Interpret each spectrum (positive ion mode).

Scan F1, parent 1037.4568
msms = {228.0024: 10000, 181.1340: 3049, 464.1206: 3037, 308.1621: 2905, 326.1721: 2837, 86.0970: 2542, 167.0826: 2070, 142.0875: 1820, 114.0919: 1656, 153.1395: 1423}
By mass alone: 153.1395 C9H17N2+, 142.0875 C7H12NO2+, 114.0919 C6H12NO+, 86.0970 C5H12N+. RT = 320 s

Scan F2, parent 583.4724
msms = {583.4736: (10000, "C38H63O4+ precursor"), 67.0547: (7329, "C5H7+"), 81.0702: (7290, "C6H9+"), 93.0701: (6240, "C7H9+"), 95.0858: (6172, "C7H11+"), 105.0702: (5288, "C8H9+"), 131.0859: (4558, "C10H11+"), 55.0548: (4419, "C4H7+"), 119.0857: (4414, "C9H11+"), 145.1017: (4111, "C11H13+")}
Best ion formula, uncertain: C38H63O4+. RT = 570 s

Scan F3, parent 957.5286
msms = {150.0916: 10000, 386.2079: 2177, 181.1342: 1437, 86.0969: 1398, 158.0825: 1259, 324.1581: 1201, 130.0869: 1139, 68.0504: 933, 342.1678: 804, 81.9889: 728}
By mass alone: 130.0869 C6H12NO2+, 86.0969 C5H12N+, 68.0504 C4H6N+. RT = 140 s

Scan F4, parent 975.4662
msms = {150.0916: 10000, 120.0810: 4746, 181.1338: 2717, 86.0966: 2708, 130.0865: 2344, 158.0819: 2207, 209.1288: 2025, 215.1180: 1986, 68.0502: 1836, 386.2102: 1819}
By mass alone: 158.0819 C7H12NO3+, 120.0810 C8H10N+, 86.0966 C5H12N+, 68.0502 C4H6N+. RT = 202 s

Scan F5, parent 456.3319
msms = {130.0502: (10000, "C5H8NO3+"), 148.0606: (8008, "C5H10NO4+"), 84.0448: (7969, "C4H6NO+"), 102.0556: (3394, "C4H8NO2+"), 438.3231: (2080, "C25H44NO5+ loss of H2O"), 310.3844: 889, 95.0855: (847, "C7H11+"), 71.9082: 747, 66.0965: 623}
Tentatively 2-(3-oxoicosanoylamino)pentanedioic acid, CCCCCCCCCCCCCCCCCC(=O)CC(=O)NC(CCC(=O)O)C(=O)O or a related isomer (C25H45NO6, [M+H]+). Likely class: Carboxylic acids and derivatives. (p = 0.52). RT = 584 s.
Possible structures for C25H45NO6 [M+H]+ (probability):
- 0.13 2-(3-oxoicosanoylamino)pentanedioic acid, CCCCCCCCCCCCCCCCCC(=O)CC(=O)NC(CCC(=O)O)C(=O)O
- 0.87 other

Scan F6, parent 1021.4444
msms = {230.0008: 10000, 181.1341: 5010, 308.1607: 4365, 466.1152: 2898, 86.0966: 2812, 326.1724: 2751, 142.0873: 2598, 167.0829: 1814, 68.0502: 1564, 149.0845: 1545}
By mass alone: 142.0873 C7H12NO2+, 86.0966 C5H12N+, 68.0502 C4H6N+. RT = 320 s

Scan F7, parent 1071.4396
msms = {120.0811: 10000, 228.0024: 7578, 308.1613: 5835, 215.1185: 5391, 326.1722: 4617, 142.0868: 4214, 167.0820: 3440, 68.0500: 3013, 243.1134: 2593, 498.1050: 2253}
By mass alone: 142.0868 C7H12NO2+, 120.0811 C8H10N+, 68.0500 C4H6N+. RT = 379 s

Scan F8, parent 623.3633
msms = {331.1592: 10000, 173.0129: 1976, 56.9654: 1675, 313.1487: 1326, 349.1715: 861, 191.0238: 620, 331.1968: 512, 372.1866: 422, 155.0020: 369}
Ranked ion formulas (unconfirmed): C34H57O6P2+ (score 0.13, explains 85%). RT = 558 s

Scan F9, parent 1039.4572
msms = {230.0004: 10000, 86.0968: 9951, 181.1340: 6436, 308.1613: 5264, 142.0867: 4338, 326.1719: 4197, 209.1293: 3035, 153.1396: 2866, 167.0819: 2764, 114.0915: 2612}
By mass alone: 153.1396 C9H17N2+, 86.0968 C5H12N+. RT = 354 s

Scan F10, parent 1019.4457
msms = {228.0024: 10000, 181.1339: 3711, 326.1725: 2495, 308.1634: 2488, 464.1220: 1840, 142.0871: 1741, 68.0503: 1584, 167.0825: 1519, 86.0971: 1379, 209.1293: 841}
By mass alone: 142.0871 C7H12NO2+, 86.0971 C5H12N+, 68.0503 C4H6N+. RT = 321 s

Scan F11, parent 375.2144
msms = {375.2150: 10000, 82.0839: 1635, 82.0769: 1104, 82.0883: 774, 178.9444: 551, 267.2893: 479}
Best ion formula, uncertain: C20H32NaO5+. RT = 109 s

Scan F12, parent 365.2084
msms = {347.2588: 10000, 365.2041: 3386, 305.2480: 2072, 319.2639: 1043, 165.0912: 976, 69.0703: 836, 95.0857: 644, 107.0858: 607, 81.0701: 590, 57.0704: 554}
By mass alone: 107.0858 C8H11+, 95.0857 C7H11+, 81.0701 C6H9+, 69.0703 C5H9+, 57.0704 C4H9+. RT = 569 s

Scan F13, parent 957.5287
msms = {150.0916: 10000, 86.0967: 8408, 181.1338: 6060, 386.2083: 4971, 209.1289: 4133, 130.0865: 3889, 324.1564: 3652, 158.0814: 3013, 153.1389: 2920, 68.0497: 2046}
By mass alone: 153.1389 C9H17N2+, 86.0967 C5H12N+, 68.0497 C4H6N+. RT = 203 s

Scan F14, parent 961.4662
msms = {120.0811: (10000, "C8H10N+"), 150.0917: (9087, "C9H12NO+"), 420.1932: 4814, 243.1130: (4614, "C14H15N2O2+"), 215.1186: (4307, "C13H15N2O+"), 74.0604: (2732, "C3H8NO+"), 158.0964: (2422, "C11H12N+"), 68.0499: (2317, "C4H6N+"), 187.1234: (1843, "C12H15N2+"), 170.0970: (977, "C12H12N+")}
Best ion formula, uncertain: C48H65N8O13+. (p = 0.50). RT = 199 s

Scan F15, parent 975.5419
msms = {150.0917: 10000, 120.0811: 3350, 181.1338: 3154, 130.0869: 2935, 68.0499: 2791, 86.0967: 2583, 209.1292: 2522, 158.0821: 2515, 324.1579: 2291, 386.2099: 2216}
By mass alone: 158.0821 C7H12NO3+, 130.0869 C6H12NO2+, 120.0811 C8H10N+, 86.0967 C5H12N+, 68.0499 C4H6N+. RT = 203 s

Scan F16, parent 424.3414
msms = {374.3062: (10000, "C24H40NO2+ loss of CH6O2"), 392.3172: (7539, "C24H42NO3+ loss of CH4O"), 356.2195: 1042, 304.2292: 704, 276.2344: (696, "C18H30NO+ loss of C7H16O3"), 346.3134: 648, 110.0602: (529, "C6H8NO+"), 81.0701: (445, "C6H9+"), 208.1709: (432, "C13H22NO+"), 239.1513: 411}
Best ion formula, uncertain: C25H46NO4+. (p = 0.69). RT = 573 s

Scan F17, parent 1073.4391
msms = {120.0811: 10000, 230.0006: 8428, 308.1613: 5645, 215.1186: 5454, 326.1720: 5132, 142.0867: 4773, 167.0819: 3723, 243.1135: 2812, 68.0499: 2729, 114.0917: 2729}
By mass alone: 120.0811 C8H10N+, 68.0499 C4H6N+. RT = 379 s

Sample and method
Species: Cyanobacteria
Acquired on: Q Exactive
Preparation in this study: Crude extract and SPE fractions of cyanobacterium; C18 Kinetex 100 x 2.1 mm 1.6 um column; Q Exactive positive mode data-dependent MS2 with varying top-N; 5 uL injection.
Method: Q Exactive positive, data-dependent top 6
Data set: Cyanobacteria 2286 metabolomics on Q Exactive
MassIVE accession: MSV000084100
